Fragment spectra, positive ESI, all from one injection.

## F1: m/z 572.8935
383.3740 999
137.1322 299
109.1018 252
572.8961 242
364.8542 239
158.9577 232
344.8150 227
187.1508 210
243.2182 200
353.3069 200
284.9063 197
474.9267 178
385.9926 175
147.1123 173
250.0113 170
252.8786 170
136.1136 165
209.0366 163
Low-mass fragments fit 136.1136 C9H14N+, 109.1018 C8H13+. No confident formula. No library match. Retention time: 9.4 min.

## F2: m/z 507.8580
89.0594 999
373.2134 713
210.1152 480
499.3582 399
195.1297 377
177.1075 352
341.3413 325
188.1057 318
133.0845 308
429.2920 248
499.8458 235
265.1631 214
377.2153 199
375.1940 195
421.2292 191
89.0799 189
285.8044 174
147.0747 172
Low-mass fragments fit 147.0747 C5H11N2O3+, 89.0594 C4H9O2+. No confident formula. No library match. Retention time: 8.3 min.

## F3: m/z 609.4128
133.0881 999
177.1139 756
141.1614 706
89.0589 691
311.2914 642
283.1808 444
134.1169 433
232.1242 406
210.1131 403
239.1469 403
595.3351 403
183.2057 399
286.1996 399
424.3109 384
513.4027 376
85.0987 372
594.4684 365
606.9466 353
Low-mass fragments fit 134.1169 C6H16NO2+, 89.0589 C4H9O2+. No confident formula. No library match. Retention time: 8.2 min.

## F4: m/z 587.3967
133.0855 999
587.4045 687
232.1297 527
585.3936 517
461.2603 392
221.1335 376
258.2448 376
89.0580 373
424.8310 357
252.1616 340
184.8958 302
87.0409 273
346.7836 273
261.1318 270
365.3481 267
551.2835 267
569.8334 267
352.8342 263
Low-mass fragments fit 89.0580 C4H9O2+. No confident formula. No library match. Retention time: 8.2 min.

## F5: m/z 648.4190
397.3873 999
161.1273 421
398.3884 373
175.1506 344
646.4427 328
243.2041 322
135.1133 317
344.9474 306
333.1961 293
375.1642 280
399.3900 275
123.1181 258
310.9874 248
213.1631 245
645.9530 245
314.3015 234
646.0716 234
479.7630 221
Low-mass fragments fit 123.1181 C9H15+. No confident formula. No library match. Retention time: 9.6 min.

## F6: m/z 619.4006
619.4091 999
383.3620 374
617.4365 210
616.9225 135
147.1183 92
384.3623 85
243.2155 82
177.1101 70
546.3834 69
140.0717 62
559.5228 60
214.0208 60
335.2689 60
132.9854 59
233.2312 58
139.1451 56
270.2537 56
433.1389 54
No confident formula. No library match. Retention time: 9.3 min.

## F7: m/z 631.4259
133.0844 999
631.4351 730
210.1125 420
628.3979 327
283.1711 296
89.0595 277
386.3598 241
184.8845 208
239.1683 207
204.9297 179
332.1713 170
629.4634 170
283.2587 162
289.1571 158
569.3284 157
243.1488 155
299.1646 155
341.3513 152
Low-mass fragments fit 89.0595 C4H9O2+. No confident formula. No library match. Retention time: 8.2 min.

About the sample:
Sample origin: Homo sapiens
MS platform: maXis
Method: C18 reverse phase, ESI positive, maXis
Material: facial skin swab
Extract: ethanol-water 1:1
Clinical group: healthy
Data set: Shiseido skin samples
MassIVE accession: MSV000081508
